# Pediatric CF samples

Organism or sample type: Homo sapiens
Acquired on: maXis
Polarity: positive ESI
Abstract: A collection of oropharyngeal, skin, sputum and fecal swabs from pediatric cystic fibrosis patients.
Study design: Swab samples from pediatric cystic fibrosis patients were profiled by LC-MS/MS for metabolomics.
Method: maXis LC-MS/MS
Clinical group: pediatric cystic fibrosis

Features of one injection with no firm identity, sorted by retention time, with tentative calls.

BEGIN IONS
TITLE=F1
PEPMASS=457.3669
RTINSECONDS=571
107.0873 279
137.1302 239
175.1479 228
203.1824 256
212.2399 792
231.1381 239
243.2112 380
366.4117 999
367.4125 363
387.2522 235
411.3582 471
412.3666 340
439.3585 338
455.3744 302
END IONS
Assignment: The ion is C30H49O3+. Much of the strong signal is not assigned to this ion.

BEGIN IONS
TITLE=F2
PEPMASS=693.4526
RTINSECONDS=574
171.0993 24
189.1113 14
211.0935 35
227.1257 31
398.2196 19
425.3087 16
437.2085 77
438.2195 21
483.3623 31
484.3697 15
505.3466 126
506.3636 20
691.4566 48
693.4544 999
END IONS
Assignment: Tentative composition C37H66NaO10+.
Fragment ions: 693.4544 C37H66NaO10+ (precursor) | 505.3466 C28H50NaO6+ | 483.3623 C26H52NaO6+ | 438.2195 C21H35NaO8+• | 425.3087 C21H45O8+ | 227.1257 C10H20NaO4+ | 211.0935 C9H16NaO4+ | 189.1113 C9H17O4+ | 171.0993 C7H16NaO3+

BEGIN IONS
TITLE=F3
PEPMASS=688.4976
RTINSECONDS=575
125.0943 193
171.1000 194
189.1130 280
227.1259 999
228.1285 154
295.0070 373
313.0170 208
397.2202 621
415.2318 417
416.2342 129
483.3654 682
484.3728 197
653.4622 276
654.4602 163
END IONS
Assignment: The ion is C37H70NO10+.

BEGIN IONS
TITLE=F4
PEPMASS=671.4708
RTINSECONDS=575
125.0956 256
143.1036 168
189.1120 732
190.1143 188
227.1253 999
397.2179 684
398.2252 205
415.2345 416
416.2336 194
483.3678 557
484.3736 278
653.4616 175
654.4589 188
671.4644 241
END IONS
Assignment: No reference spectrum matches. No formula scored well. Precursor loses H2O to 653.4616.

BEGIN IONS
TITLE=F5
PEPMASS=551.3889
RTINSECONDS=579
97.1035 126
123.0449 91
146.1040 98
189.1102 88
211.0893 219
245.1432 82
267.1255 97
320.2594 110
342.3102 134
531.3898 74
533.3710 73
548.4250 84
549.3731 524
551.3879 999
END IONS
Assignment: Tentative composition C30H56NaO7+. This scan alone may not settle the call.

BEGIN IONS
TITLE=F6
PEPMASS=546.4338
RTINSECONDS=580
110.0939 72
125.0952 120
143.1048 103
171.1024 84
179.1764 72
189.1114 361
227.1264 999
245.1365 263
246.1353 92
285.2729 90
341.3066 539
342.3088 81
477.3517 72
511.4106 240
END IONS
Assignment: Tentative composition C30H60NO7+. Estimated probability 0.81.
Fragment ions: 245.1365 C12H21O5+ | 227.1264 C12H19O4+ | 189.1114 C9H17O4+ | 125.0952 C8H13O+

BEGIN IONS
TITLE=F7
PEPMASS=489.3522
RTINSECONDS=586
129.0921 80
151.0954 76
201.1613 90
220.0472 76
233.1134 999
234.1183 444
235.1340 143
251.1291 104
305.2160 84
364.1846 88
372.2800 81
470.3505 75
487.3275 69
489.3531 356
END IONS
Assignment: Tentative composition C28H50NaO5+. Another ion of the same compound would help confirm this. Estimated probability 0.61.
Fragment ions: 489.3531 C28H50NaO5+ (precursor) | 233.1134 C12H18NaO3+ | 151.0954 C6H15O4+

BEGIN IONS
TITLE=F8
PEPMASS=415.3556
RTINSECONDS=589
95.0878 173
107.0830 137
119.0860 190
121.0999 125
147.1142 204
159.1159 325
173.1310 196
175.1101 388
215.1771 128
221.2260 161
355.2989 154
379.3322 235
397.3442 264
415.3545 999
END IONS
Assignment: The ion is C28H47O2+.

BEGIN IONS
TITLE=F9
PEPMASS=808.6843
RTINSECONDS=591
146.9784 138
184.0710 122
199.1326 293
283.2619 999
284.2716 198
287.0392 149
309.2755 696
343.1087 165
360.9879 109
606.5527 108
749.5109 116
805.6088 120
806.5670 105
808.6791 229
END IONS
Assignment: Tentative composition C45H94NO10+. This scan alone may not settle the call.

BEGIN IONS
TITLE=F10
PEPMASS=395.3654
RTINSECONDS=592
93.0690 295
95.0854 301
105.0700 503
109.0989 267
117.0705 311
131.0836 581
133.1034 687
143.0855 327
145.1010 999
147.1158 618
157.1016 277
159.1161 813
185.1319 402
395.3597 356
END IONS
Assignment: Tentative composition C29H47+. Likely class: Steroids and steroid derivatives. Estimated probability 0.88.
Fragment ions: 185.1319 C14H17+ | 159.1161 C12H15+ | 157.1016 C12H13+ | 147.1158 C11H15+ | 145.1010 C11H13+ | 143.0855 C11H11+ | 105.0700 C8H9+ | 95.0854 C7H11+ | 93.0690 C7H9+
Structure candidates, most likely first: Ikshusterol, CCC(CCC(C)C1CCC2C3C(O)C=C4CC(O)CCC4(C)C3CCC12C)C(C)C as [M+H-2H2O]+, p=0.19 | Stigmast-4-ene-3,6-diol, CCC(CCC(C)C1CCC2C3CC(O)C4=CC(O)CCC4(C)C3CCC12C)C(C)C as [M+H-2H2O]+, p=0.04 | CCC(CCC(C)C1CCC2C3C=CC4=CC=CCC4(C)C3CCC12C)C(C)C as [M+H]+, p=0.04 | other, p=0.73

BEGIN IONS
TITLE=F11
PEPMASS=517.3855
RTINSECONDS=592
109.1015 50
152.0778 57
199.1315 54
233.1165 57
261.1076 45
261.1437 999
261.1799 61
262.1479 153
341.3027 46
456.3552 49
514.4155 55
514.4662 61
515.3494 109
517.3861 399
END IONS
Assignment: Tentative composition C30H54NaO5+. This scan alone may not settle the call.

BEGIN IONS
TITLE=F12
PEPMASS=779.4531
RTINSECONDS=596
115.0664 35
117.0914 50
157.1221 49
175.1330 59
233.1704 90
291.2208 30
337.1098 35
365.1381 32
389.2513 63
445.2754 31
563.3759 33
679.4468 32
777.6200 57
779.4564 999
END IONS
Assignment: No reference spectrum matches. No formula scored well. Fragments with one fitting formula: 157.1221 C9H17O2+, 117.0914 C6H13O2+.

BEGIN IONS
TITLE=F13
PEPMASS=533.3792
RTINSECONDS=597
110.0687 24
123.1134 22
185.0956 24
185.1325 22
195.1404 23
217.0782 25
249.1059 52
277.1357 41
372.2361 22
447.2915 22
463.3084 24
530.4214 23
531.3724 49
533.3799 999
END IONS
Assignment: Tentative composition C30H54NaO6+. This scan alone may not settle the call.

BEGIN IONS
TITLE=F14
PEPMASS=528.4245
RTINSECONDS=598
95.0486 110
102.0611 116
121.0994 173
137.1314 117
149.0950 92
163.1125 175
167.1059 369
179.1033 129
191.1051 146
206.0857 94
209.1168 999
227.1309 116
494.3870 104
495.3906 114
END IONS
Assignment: Tentative composition C30H58NO6+. Estimated probability 0.55.
Fragment ions: 495.3906 C29H53NO5+• | 227.1309 C15H17NO+• | 209.1168 C12H17O3+ | 191.1051 C12H15O2+ | 167.1059 C10H15O2+ | 149.0950 C10H13O+ | 137.1314 C10H17+ | 95.0486 C6H7O+

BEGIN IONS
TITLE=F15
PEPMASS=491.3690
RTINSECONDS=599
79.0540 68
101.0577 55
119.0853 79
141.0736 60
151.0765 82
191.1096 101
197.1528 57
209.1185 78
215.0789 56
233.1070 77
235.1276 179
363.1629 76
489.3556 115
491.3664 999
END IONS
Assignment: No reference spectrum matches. No formula scored well. Fragments with one fitting formula: 119.0853 C9H11+, 79.0540 C6H7+.

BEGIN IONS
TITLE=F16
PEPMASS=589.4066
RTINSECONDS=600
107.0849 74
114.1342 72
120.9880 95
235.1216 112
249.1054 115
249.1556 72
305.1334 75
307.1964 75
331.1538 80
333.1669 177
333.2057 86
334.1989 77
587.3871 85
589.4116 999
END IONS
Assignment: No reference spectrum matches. No formula scored well. Fragments with one fitting formula: 107.0849 C8H11+.

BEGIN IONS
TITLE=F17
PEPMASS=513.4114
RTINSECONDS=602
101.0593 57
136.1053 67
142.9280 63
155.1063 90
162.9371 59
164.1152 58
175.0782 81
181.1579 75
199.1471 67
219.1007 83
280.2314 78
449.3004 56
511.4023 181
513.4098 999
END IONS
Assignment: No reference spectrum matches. No formula scored well. Fragments with one fitting formula: 155.1063 C9H15O2+.

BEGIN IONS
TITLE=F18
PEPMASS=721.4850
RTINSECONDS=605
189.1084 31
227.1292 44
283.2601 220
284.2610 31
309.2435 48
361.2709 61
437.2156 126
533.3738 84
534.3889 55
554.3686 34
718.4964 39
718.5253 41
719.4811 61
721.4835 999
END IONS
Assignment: Tentative composition C39H70NaO10+. Another ion of the same compound would help confirm this.

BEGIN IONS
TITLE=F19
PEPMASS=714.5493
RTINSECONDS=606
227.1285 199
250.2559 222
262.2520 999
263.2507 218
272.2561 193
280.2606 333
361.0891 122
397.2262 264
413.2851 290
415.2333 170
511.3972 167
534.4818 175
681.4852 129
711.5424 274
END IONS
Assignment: Probably HexCer 34:2;O3, C40H75NO9, as [M+H]+.

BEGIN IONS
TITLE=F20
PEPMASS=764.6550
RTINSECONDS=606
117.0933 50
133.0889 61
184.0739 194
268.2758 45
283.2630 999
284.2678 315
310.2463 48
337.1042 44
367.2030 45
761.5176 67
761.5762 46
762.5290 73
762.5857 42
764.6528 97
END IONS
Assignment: Tentative composition C43H90NO9+. This scan alone may not settle the call. Estimated probability 0.72.
Fragment ions: 764.6528 C43H90NO9+ (precursor) | 283.2630 C18H35O2+
Structure candidates for C43H86O9 [M+NH4]+, most likely first: CCCCCCCCCCCCCCCC(=O)OCCOCCOCCOCCOCCOCCOCCOCCCCCCCCCCCCC, p=0.34 | other, p=0.66

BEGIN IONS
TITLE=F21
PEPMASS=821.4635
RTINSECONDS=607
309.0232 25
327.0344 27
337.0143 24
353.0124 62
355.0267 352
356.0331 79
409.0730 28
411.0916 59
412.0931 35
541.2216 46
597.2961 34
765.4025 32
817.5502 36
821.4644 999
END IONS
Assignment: Tentative composition C42H70NaO14+. Estimated probability 0.63.
Fragment ions: 821.4644 C42H70NaO14+ (precursor) | 765.4025 C38H62NaO14+ loss of C4H8 | 541.2216 C24H38NaO12+ | 411.0916 C18H19O11+ | 409.0730 C16H18NaO11+ | 356.0331 C12H13NaO11+• | 337.0143 C12H10NaO10+ | 327.0344 C13H11O10+ | 309.0232 C13H9O9+

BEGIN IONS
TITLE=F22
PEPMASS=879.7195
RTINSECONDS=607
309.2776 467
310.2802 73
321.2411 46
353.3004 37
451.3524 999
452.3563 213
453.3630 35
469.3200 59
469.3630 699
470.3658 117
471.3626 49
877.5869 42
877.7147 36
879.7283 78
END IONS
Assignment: Tentative composition C58H96NaO4+. Likely class: Steroids and steroid derivatives. Estimated probability 0.88.
Fragment ions: 471.3626 C34H47O+ | 469.3630 C29H50NaO3+ | 451.3524 C29H48NaO2+ | 321.2411 C20H33O3+ | 309.2776 C20H37O2+

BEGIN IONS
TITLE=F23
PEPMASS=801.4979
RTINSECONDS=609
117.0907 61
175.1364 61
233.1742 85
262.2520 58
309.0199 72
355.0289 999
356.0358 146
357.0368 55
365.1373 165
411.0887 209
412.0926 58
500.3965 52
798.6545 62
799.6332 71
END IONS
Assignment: Tentative composition C42H73O14+. Another ion of the same compound would help confirm this. Estimated probability 0.82.
Fragment ions: 365.1373 C22H21O5+ | 356.0358 C14H12O11+• | 355.0289 C14H11O11+ | 233.1742 C12H25O4+ | 117.0907 C6H13O2+

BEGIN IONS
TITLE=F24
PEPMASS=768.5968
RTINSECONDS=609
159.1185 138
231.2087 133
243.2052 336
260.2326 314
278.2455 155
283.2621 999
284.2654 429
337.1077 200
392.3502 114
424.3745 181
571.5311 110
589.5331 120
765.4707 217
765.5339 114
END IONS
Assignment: A weak lead: HexCer 38:3;O3, C44H81NO9, [M+H]+.

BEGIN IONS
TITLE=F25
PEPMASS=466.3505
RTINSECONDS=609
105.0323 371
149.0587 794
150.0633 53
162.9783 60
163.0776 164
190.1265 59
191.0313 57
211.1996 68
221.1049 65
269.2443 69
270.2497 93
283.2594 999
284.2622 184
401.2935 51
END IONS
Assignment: The ion is C27H48NO5+. This scan alone may not settle the call. Much of the strong signal is not assigned to this ion.

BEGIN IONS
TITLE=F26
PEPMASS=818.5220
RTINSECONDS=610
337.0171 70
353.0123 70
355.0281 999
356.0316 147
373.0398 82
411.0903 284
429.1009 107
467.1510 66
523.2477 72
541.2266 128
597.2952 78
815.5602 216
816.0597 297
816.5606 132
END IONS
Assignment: Tentative composition C42H76NO14+. Another ion of the same compound would help confirm this. Estimated probability 0.81.
Fragment ions: 429.1009 C18H21O12+ | 411.0903 C18H19O11+ | 373.0398 C14H13O12+ | 355.0281 C14H11O11+ | 353.0123 C14H9O11+ | 337.0171 C14H9O10+

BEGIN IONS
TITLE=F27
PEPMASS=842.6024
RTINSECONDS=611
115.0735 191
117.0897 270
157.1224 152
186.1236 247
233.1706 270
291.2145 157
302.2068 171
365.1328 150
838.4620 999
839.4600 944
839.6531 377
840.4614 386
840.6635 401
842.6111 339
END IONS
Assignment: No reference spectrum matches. No formula scored well. Fragments with one fitting formula: 157.1224 C9H17O2+.

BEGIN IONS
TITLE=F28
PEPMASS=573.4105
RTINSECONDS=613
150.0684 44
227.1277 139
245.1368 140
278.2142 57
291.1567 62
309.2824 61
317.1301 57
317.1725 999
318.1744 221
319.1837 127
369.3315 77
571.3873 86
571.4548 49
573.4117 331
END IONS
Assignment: Ion C33H58NaO6+, likely [M+Na]+ of C33H58O6; structure open. This scan alone may not settle the call. Estimated probability 0.73.
Fragment ions: 573.4117 C33H58NaO6+ (precursor) | 317.1725 C17H26NaO4+ | 245.1368 C12H21O5+ | 227.1277 C12H19O4+

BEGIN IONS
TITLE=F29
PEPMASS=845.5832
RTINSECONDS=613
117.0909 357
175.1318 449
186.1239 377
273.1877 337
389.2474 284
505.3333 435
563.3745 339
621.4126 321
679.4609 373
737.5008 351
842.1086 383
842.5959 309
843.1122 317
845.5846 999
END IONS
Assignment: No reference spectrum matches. No formula scored well. Fragments with one fitting formula: 117.0909 C6H13O2+.
